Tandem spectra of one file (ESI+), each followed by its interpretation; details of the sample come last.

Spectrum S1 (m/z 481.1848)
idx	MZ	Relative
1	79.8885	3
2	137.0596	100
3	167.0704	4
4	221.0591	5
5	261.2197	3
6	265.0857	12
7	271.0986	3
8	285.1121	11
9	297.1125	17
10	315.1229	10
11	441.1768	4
Ion formula probably C27H29O8+. Confidence 0.86. Retention time: 2.8 min.
Annotated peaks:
137.0596 C8H9O2+
167.0704 C9H11O3+
221.0591 C15H9O2+
265.0857 C17H13O3+
285.1121 C17H17O4+
297.1125 C18H17O4+
315.1229 C18H19O5+

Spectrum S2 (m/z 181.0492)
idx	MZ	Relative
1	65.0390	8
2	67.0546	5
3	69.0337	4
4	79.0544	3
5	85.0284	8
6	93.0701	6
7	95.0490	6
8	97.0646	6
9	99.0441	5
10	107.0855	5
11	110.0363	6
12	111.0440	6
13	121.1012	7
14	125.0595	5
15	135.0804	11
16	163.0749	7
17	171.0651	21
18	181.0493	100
Ion formula C9H9O4+; adduct and structure open. Possibly formed in the source. Confidence 1.00. Retention time: 2.8 min.
Annotated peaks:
65.0390 C5H5+
67.0546 C5H7+
69.0337 C4H5O+
79.0544 C6H7+
85.0284 C4H5O2+
93.0701 C7H9+
95.0490 C6H7O+
97.0646 C6H9O+
99.0441 C5H7O2+
110.0363 C6H6O2+•
111.0440 C6H7O2+
125.0595 C7H9O2+
181.0493 C9H9O4+ (precursor)

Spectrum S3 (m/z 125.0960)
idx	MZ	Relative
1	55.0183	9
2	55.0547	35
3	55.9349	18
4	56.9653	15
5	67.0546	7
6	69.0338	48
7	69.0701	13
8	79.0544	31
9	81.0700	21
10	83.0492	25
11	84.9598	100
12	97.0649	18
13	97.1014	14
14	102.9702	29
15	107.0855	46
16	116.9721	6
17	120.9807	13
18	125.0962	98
C8H13O+; most likely C8H12O as [M+H]+. No structure assigned. Confidence 0.75. Retention time: 2.8 min.
Annotated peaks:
55.0183 C3H3O+
55.0547 C4H7+
67.0546 C5H7+
69.0338 C4H5O+
69.0701 C5H9+
79.0544 C6H7+
81.0700 C6H9+
83.0492 C5H7O+
97.0649 C6H9O+
97.1014 C7H13+
107.0855 C8H11+
125.0962 C8H13O+ (precursor)

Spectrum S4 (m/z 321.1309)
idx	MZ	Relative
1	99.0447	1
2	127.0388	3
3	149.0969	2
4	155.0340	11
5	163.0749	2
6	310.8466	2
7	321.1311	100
Ion formula probably C15H22NaO6+. This scan alone may not settle the call. Confidence 0.69. Retention time: 2.8 min.
Annotated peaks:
99.0447 C5H7O2+
127.0388 C6H7O3+
149.0969 C10H13O+
155.0340 C7H7O4+
163.0749 C10H11O2+
321.1311 C15H22NaO6+ (precursor)

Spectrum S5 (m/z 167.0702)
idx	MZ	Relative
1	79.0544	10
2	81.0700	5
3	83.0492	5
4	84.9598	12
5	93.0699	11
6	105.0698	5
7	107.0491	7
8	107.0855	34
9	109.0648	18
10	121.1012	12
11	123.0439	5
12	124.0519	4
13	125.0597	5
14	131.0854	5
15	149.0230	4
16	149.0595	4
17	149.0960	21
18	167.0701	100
C9H11O3+; most likely C9H10O3 as [M+H]+. No structure assigned. Confidence 0.84. Retention time: 2.9 min.
Annotated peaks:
79.0544 C6H7+
81.0700 C6H9+
83.0492 C5H7O+
93.0699 C7H9+
105.0698 C8H9+
107.0491 C7H7O+
109.0648 C7H9O+
123.0439 C7H7O2+
124.0519 C7H8O2+•
125.0597 C7H9O2+
149.0595 C9H9O2+
167.0701 C9H11O3+ (precursor)

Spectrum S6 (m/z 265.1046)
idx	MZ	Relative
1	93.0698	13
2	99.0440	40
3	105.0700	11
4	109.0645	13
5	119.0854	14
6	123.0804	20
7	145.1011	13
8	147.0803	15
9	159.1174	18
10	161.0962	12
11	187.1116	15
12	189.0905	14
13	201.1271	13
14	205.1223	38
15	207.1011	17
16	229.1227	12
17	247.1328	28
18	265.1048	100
C12H18NaO5+; most likely C12H18O5 as [M+Na]+. No structure assigned. Confidence 0.80. Retention time: 2.9 min.
Annotated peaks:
93.0698 C7H9+
99.0440 C5H7O2+
105.0700 C8H9+
109.0645 C7H9O+
119.0854 C9H11+
123.0804 C8H11O+
145.1011 C11H13+
147.0803 C10H11O+
161.0962 C11H13O+
189.0905 C12H13O2+
207.1011 C12H15O3+
265.1048 C12H18NaO5+ (precursor)

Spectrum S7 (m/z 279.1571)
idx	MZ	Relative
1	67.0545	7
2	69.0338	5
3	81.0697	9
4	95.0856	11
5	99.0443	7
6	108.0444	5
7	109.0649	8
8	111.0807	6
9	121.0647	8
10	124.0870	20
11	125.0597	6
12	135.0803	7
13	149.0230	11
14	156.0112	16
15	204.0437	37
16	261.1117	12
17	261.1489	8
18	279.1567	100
Small ions: 135.0803 C9H11O+, 125.0597 C7H9O2+, 124.0870 C6H10N3+, 121.0647 C8H9O+, 111.0807 C7H11O+, 109.0649 C7H9O+, 99.0443 C5H7O2+, 95.0856 C7H11+, 81.0697 C6H9+, 69.0338 C4H5O+, 67.0545 C5H7+. Retention time: 2.9 min.

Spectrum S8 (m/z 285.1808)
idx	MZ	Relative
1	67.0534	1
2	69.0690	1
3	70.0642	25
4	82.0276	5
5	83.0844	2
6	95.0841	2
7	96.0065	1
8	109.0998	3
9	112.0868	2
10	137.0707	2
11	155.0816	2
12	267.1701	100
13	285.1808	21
Ion formula probably C14H25N2O4+. Another ion of the same compound would help confirm this. Confidence 0.79. Retention time: 2.9 min.
Annotated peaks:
70.0642 C4H8N+
267.1701 C14H23N2O3+
285.1808 C14H25N2O4+ (precursor)

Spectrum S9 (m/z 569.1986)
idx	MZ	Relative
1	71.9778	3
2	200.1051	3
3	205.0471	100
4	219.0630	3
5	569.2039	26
Ion formula probably C28H34NaO11+. Confidence 0.89. Retention time: 3.0 min.
Annotated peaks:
205.0471 C9H10NaO4+
569.2039 C28H34NaO11+ (precursor)

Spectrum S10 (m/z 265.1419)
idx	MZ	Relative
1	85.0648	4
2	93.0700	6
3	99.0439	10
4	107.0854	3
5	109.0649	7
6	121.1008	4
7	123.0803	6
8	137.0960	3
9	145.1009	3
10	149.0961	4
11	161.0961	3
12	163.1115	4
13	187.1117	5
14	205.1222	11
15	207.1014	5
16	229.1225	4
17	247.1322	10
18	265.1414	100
Losses from the precursor: H2O to 247.1322. Small ions: 163.1115 C11H15O+, 149.0961 C10H13O+, 145.1009 C11H13+, 137.0960 C9H13O+, 123.0803 C8H11O+, 121.1008 C9H13+, 109.0649 C7H9O+, 107.0854 C8H11+, 99.0439 C5H7O2+, 93.0700 C7H9+, 85.0648 C5H9O+. Retention time: 3.0 min.

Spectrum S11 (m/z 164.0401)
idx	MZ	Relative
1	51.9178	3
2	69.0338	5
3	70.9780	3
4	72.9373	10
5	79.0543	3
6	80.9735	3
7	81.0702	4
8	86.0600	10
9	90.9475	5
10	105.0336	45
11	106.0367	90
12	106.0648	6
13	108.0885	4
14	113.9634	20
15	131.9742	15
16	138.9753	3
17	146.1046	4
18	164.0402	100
Not annotated. Retention time: 3.0 min.

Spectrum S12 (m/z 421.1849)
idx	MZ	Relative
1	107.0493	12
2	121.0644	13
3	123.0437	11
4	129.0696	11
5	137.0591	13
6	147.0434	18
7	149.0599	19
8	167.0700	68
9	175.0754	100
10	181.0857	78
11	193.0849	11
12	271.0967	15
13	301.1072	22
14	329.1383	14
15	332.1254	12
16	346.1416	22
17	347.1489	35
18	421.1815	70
Candidate ion formulas, none certain: C22H29O8+ (89% of fragment height). If right, neutral C22H28O8, [M+H]+. Under C22H29O8+: fragment formulas: 347.1489 C19H23O6+, 329.1383 C19H21O5+, 301.1072 C17H17O5+, 271.0967 C16H15O4+, 193.0849 C11H13O3+, 181.0857 C10H13O3+, 175.0754 C11H11O2+, 167.0700 C9H11O3+, 149.0599 C9H9O2+, 147.0434 C9H7O2+, 137.0591 C8H9O2+, 129.0696 C10H9+, 123.0437 C7H7O2+, 121.0644 C8H9O+, 107.0493 C7H7O+. Retention time: 3.0 min.

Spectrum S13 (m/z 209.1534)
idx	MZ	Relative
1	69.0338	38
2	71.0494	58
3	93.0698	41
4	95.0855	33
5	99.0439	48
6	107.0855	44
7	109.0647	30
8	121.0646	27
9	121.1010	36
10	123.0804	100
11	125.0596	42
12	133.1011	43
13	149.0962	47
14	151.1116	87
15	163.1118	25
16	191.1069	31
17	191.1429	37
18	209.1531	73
Ion formula C13H21O2+; adduct and structure open. This scan alone may not settle the call. Confidence 0.98. Retention time: 3.1 min.
Annotated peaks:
69.0338 C4H5O+
71.0494 C4H7O+
93.0698 C7H9+
95.0855 C7H11+
99.0439 C5H7O2+
107.0855 C8H11+
109.0647 C7H9O+
121.0646 C8H9O+
121.1010 C9H13+
123.0804 C8H11O+
125.0596 C7H9O2+
133.1011 C10H13+
149.0962 C10H13O+
151.1116 C10H15O+
163.1118 C11H15O+
191.1429 C13H19O+
209.1531 C13H21O2+ (precursor)

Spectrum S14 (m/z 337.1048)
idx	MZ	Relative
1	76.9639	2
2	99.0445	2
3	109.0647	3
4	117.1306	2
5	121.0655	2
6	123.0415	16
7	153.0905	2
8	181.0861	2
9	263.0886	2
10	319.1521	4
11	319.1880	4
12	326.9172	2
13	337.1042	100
Ion formula probably C18H18NaO5+. This scan alone may not settle the call. Confidence 0.70. Retention time: 3.1 min.
Annotated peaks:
99.0445 C5H7O2+
109.0647 C7H9O+
121.0655 C8H9O+
123.0415 C5H8NaO2+
153.0905 C9H13O2+
181.0861 C10H13O3+
337.1042 C18H18NaO5+ (precursor)

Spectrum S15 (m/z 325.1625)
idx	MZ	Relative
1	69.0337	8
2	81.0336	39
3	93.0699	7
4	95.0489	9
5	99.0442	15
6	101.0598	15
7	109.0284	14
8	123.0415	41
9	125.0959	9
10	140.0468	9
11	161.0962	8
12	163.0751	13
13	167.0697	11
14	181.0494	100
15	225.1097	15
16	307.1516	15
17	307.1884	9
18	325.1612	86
Ion formula probably C15H26NaO6+. This spectrum alone may not be enough to confirm it. Confidence 0.56. Retention time: 3.1 min.
Annotated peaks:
69.0337 C4H5O+
81.0336 C5H5O+
93.0699 C7H9+
95.0489 C6H7O+
99.0442 C5H7O2+
101.0598 C5H9O2+
109.0284 C6H5O2+
123.0415 C5H8NaO2+
125.0959 C8H13O+
161.0962 C11H13O+
163.0751 C10H11O2+
167.0697 C9H11O3+
225.1097 C10H18NaO4+
307.1516 C15H24NaO5+
325.1612 C15H26NaO6+ (precursor)

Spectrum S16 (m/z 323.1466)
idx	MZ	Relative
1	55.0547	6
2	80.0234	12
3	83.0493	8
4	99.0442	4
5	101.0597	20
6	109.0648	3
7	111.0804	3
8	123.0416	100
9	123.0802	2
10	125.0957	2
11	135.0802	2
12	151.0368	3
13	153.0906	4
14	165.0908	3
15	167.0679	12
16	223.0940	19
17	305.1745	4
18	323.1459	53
C15H24NaO6+; most likely C15H24O6 as [M+Na]+. No structure assigned. Confidence 0.89. Retention time: 3.2 min.
Annotated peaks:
55.0547 C4H7+
83.0493 C5H7O+
99.0442 C5H7O2+
101.0597 C5H9O2+
123.0416 C5H8NaO2+
167.0679 C7H12NaO3+
223.0940 C10H16NaO4+
323.1459 C15H24NaO6+ (precursor)

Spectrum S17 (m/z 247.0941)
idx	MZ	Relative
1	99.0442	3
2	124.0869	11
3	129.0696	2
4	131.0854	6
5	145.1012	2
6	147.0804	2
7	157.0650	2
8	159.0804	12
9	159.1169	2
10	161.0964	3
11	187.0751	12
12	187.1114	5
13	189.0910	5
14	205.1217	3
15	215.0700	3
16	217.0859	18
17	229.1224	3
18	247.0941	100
C12H16NaO4+; most likely C12H16O4 as [M+Na]+. No structure assigned. Another ion of the same compound would help confirm this. Confidence 0.76. Retention time: 3.2 min.
Annotated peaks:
99.0442 C5H7O2+
129.0696 C10H9+
131.0854 C10H11+
145.1012 C11H13+
147.0804 C10H11O+
157.0650 C11H9O+
159.0804 C11H11O+
161.0964 C11H13O+
187.0751 C12H11O2+
189.0910 C12H13O2+
247.0941 C12H16NaO4+ (precursor)

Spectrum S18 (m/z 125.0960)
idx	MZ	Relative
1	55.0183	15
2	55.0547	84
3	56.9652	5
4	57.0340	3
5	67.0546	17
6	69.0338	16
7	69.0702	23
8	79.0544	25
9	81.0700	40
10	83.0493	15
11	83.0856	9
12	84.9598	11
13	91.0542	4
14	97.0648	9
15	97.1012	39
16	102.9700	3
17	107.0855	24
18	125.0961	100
C8H13O+; most likely C8H12O as [M+H]+. No structure assigned. Confidence 0.79. Retention time: 3.3 min.
Annotated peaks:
55.0183 C3H3O+
55.0547 C4H7+
67.0546 C5H7+
69.0338 C4H5O+
69.0702 C5H9+
79.0544 C6H7+
81.0700 C6H9+
83.0493 C5H7O+
83.0856 C6H11+
91.0542 C7H7+
97.0648 C6H9O+
97.1012 C7H13+
107.0855 C8H11+
125.0961 C8H13O+ (precursor)

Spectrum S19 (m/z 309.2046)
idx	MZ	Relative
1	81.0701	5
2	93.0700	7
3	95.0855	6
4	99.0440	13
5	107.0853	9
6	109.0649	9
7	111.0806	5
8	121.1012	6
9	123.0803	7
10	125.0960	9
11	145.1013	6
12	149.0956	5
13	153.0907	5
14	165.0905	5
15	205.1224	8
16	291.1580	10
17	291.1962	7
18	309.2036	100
Small ions: 149.0956 C10H13O+, 145.1013 C11H13+, 125.0960 C8H13O+, 123.0803 C8H11O+, 121.1012 C9H13+, 111.0806 C7H11O+, 109.0649 C7H9O+, 107.0853 C8H11+, 99.0440 C5H7O2+, 95.0855 C7H11+, 93.0700 C7H9+, 81.0701 C6H9+. Retention time: 3.3 min.

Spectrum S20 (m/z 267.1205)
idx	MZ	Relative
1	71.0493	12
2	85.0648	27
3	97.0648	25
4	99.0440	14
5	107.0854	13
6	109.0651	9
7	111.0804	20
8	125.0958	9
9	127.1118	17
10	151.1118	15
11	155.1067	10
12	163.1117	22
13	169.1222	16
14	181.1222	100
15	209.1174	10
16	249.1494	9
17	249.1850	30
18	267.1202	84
Ion formula probably C12H20NaO5+. This scan alone may not settle the call. Confidence 0.78. Retention time: 3.4 min.
Annotated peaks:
71.0493 C4H7O+
85.0648 C5H9O+
97.0648 C6H9O+
99.0440 C5H7O2+
107.0854 C8H11+
109.0651 C7H9O+
111.0804 C7H11O+
125.0958 C8H13O+
127.1118 C8H15O+
151.1118 C10H15O+
155.1067 C9H15O2+
163.1117 C11H15O+
169.1222 C10H17O2+
181.1222 C11H17O2+
209.1174 C12H17O3+
267.1202 C12H20NaO5+ (precursor)

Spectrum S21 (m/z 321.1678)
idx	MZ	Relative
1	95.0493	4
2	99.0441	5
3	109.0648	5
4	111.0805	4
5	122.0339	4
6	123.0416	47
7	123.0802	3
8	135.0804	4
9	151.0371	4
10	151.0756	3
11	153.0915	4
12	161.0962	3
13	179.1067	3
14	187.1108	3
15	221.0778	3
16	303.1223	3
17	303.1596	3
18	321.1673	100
Candidate ion formulas, none certain: C16H26NaO5+ (75% of fragment height). Small ions: 151.0756 C9H11O2+, 135.0804 C9H11O+, 123.0802 C8H11O+, 111.0805 C7H11O+, 109.0648 C7H9O+, 99.0441 C5H7O2+, 95.0493 C6H7O+. Retention time: 3.4 min.

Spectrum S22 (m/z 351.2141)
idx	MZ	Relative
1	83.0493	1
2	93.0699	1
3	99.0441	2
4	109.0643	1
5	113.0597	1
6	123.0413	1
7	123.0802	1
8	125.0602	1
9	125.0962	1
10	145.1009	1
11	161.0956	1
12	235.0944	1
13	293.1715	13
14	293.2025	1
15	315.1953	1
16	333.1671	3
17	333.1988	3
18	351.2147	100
Ion formula probably C18H32NaO5+. Confidence 0.59. Retention time: 3.4 min.
Annotated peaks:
83.0493 C5H7O+
93.0699 C7H9+
99.0441 C5H7O2+
109.0643 C7H9O+
113.0597 C6H9O2+
123.0413 C5H8NaO2+
123.0802 C8H11O+
125.0602 C7H9O2+
125.0962 C8H13O+
145.1009 C11H13+
161.0956 C11H13O+
235.0944 C11H16NaO4+
293.1715 C15H26NaO4+
351.2147 C18H32NaO5+ (precursor)

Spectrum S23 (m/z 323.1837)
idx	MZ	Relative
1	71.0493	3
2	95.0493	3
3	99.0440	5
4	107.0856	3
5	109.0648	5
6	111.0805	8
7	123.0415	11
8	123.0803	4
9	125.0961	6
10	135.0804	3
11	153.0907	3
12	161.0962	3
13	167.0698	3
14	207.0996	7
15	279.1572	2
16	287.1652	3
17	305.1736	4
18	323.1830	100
Losses from the precursor: H2O to 305.1736. Small ions: 135.0804 C9H11O+, 125.0961 C8H13O+, 123.0803 C8H11O+, 111.0805 C7H11O+, 109.0648 C7H9O+, 107.0856 C8H11+, 99.0440 C5H7O2+, 95.0493 C6H7O+, 71.0493 C4H7O+. Retention time: 3.5 min.

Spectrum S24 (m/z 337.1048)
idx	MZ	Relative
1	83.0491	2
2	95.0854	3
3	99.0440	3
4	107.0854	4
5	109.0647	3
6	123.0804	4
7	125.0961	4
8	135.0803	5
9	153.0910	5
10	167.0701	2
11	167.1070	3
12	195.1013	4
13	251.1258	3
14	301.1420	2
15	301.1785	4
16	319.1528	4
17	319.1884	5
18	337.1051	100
Ion formula probably C18H18NaO5+. This scan alone may not settle the call. Confidence 0.69. Retention time: 3.5 min.
Annotated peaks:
83.0491 C5H7O+
95.0854 C7H11+
99.0440 C5H7O2+
107.0854 C8H11+
109.0647 C7H9O+
123.0804 C8H11O+
125.0961 C8H13O+
135.0803 C9H11O+
153.0910 C9H13O2+
167.0701 C9H11O3+
167.1070 C10H15O2+
195.1013 C11H15O3+
337.1051 C18H18NaO5+ (precursor)

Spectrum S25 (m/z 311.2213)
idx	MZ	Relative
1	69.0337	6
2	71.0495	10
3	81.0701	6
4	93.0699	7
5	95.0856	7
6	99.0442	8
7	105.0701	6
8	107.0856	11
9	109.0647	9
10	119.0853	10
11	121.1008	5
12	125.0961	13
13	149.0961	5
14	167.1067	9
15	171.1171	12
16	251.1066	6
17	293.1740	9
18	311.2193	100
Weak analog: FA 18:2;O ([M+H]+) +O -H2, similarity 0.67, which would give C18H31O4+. Candidate ion formulas, none certain: C18H31O4+ (90% of fragment height). Under C18H31O4+: assigned ions: 171.1171 C13H15+, 167.1067 C10H15O2+, 149.0961 C10H13O+, 125.0961 C8H13O+, 121.1008 C9H13+, 119.0853 C9H11+, 109.0647 C7H9O+, 107.0856 C8H11+, 105.0701 C8H9+, 99.0442 C5H7O2+, 95.0856 C7H11+, 93.0699 C7H9+, 81.0701 C6H9+, 71.0495 C4H7O+, 69.0337 C4H5O+. Retention time: 3.5 min.

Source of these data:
Source given for the study: environmental samples
Instrument: Q Exactive
Study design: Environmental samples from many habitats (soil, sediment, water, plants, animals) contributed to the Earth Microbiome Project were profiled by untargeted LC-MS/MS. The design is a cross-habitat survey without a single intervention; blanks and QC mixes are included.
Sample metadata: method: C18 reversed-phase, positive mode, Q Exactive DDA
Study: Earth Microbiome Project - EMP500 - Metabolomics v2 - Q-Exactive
